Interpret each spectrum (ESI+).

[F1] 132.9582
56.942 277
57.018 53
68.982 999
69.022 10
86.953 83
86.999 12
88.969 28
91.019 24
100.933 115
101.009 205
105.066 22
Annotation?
Likely inorganic or metal-containing ion. Estimated probability 0.80. Observed at 902 s.

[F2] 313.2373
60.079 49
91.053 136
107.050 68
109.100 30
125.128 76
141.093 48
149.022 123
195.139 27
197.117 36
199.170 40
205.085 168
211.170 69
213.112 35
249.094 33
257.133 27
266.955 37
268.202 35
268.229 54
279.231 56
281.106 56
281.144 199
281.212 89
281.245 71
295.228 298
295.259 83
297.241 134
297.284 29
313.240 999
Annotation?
Tentative composition C18H33O4+. Observed at 889 s.

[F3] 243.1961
55.053 107 C4H7+
57.034 39
59.059 119
95.093 17
133.101 120 C10H13+
133.122 14
149.134 68 C11H17+ (C3H10O3 lost)
152.043 113
169.046 88
193.117 138
195.008 28
196.959 46
197.991 55
198.180 98
207.209 41
210.946 62
210.985 149
211.171 116 C13H23O2+ (CH4O lost)
225.185 999 C14H25O2+ (H2O lost)
225.249 18
225.764 35
226.141 36
226.999 12
227.199 176
230.886 40
243.196 670 C14H27O3+ (precursor)
Identity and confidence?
Ion C14H27O3+, likely [M+H]+ of C14H26O3; structure open. Estimated probability 0.81. Observed at 897 s.

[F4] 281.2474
55.050 165
57.032 317
57.070 450 C4H9+
59.049 100 C3H7O+
69.068 74
71.086 184 C5H11+
72.090 153
81.070 647 C6H9+
85.029 506 C4H5O2+
95.087 999 C7H11+
107.084 220
109.065 140 C7H9O+
109.102 857 C8H13+
113.060 225 C6H9O2+
113.097 386 C7H13O+
119.083 166
121.100 359
123.114 128
125.092 115
127.111 180 C8H15O+
133.098 140
135.116 440 C10H15+
137.130 120
165.126 249
205.195 265 C15H25+ (C3H8O2 lost)
208.104 216
223.199 140
281.247 226 C18H33O2+ (precursor)
Annotation?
Tentative composition C18H33O2+. Estimated probability 0.84. Observed at 898 s.

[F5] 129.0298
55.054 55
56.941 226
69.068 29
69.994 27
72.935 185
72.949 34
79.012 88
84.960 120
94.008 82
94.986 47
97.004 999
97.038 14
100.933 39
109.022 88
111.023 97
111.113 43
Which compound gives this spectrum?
Ranked ion formulas (unconfirmed): C4H5N2O3+ (20% of fragment height). Precursor loses CH4O to 97.004. Observed at 903 s.

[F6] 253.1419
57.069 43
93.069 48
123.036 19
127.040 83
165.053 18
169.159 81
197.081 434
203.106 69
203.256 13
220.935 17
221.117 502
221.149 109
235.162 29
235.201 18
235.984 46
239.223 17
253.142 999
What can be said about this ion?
Ion C12H22NaO4+, likely [M+Na]+ of C12H22O4; structure open. Observed at 899 s.

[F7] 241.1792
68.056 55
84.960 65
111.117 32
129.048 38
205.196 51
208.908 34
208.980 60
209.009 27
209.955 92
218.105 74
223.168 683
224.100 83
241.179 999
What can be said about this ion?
Ranked ion formulas (unconfirmed): C14H25O3+ (30% of fragment height). If right, neutral C14H24O3, [M+H]+. Under C14H25O3+: main product ions: 223.168 C14H23O2+, 111.117 C8H15+. Precursor loses H2O to 223.168. Observed at 893 s.

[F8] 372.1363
57.032 53
60.056 133
60.080 845 C3H10N+
69.067 55
73.048 58
107.073 80
118.978 70 C3FO4+
121.102 100
135.118 87
137.129 63
147.080 85 C10H11O+
197.085 79
198.058 88 C9H9FNO3+
215.073 135
261.129 106 C16H18FO2+
276.886 93
277.213 77
287.226 80
295.224 126
302.879 82
316.200 43
322.189 51
323.213 44
323.729 87
327.077 999 C17H12FN2O4+ (C2H7N lost)
341.144 48
354.349 85
355.247 42
Identity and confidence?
Tentative composition C19H19FN3O4+. Estimated probability 0.58. Observed at 901 s.

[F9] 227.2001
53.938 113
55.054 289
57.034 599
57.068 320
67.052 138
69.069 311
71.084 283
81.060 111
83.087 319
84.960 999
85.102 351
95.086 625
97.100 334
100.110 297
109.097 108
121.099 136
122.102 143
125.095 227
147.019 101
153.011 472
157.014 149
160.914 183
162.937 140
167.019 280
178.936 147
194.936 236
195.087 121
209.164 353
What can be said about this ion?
Tentative composition C14H27O2+. Some main peaks are unassigned, so the spectrum may be mixed. Observed at 904 s.

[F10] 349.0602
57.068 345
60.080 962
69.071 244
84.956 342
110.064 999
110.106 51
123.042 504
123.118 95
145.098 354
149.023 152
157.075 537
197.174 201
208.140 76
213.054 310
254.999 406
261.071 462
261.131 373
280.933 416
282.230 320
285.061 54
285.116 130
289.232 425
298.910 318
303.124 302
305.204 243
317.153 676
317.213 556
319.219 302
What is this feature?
By mass alone: 123.118 C9H15+, 60.080 C3H10N+. Observed at 900 s.

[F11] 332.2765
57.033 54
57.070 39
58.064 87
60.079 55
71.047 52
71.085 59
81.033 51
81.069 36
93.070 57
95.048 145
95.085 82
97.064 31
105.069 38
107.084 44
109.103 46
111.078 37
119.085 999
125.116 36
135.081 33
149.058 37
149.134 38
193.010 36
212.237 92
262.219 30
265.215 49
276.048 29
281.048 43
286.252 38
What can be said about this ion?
By mass alone: 93.070 C7H9+, 71.085 C5H11+, 58.064 C3H8N+, 57.033 C3H5O+. Observed at 896 s.

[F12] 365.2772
81.068 112
85.067 119
93.016 80
126.051 507
131.086 186 C10H11+
146.112 158
152.099 86
169.088 128
180.172 130 C10H23NNa+
186.919 145
191.141 178
202.172 107
223.095 91
224.974 97
237.106 77
240.232 577 C15H30NO+
241.119 82
262.213 780 C15H29NNaO+
277.044 106
277.209 238
307.271 999 C17H36N2NaO+ (C2H2O2 lost)
321.286 132 C18H38N2NaO+ (CO2 lost)
328.184 82
330.254 98
333.204 315
334.211 77
335.659 147
365.277 974 C19H38N2NaO3+ (precursor)
What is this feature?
[M+Na]+ of C19H38N2O3; a weak lead is Lauramidopropyl betaine, CCCCCCCCCCCC(=O)NCCC[N+](C)(C)CC(=O)[O-] or something close to it. Estimated probability 0.57. Observed at 902 s.
Candidates for C19H38N2O3 [M+Na]+, with the chance of each: Lauramidopropyl betaine, CCCCCCCCCCCC(=O)NCCC[N+](C)(C)CC(=O)[O-]: 57%; none of these: 43%

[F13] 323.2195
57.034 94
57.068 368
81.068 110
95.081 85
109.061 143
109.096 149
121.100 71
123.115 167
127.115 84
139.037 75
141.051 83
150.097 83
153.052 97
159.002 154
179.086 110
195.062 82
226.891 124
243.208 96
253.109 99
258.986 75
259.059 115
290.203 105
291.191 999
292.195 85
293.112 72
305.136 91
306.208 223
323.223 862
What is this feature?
Precursor loses CH4O to 291.191. By mass alone: 57.034 C3H5O+. Observed at 903 s.

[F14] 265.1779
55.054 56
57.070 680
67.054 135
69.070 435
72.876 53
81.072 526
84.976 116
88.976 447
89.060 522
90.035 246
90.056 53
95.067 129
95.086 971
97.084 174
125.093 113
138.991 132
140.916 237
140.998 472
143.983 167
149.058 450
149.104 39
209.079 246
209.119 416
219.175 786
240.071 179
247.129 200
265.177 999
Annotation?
Tentative composition C14H26NaO3+. This ion alone may not settle the call. Observed at 900 s.

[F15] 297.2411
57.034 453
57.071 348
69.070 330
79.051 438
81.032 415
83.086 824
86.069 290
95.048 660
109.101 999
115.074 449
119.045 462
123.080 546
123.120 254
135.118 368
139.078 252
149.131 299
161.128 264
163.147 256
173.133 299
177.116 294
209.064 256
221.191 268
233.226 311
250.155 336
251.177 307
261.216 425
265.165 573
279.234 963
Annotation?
Ranked ion formulas (unconfirmed): C18H33O3+ (59% of fragment height). Under C18H33O3+: fragments: 279.234 C18H31O2+, 233.226 C17H29+, 221.191 C15H25O+, 163.147 C12H19+, 135.118 C10H15+, 123.080 C8H11O+, 115.074 C6H11O2+, 109.101 C8H13+, 95.048 C6H7O+, 83.086 C6H11+, 69.070 C5H9+, 57.071 C4H9+, 57.034 C3H5O+. Precursor loses CH2O2 + H2O to 233.226. Observed at 896 s.

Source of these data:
MS platform: 6545 Q-TOF LC/MS
Sample metadata: run type: blank
Data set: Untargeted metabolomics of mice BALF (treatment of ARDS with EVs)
Tags: BALF, Mouse, ARDS, Lung inflammation, Extracellular vesicles
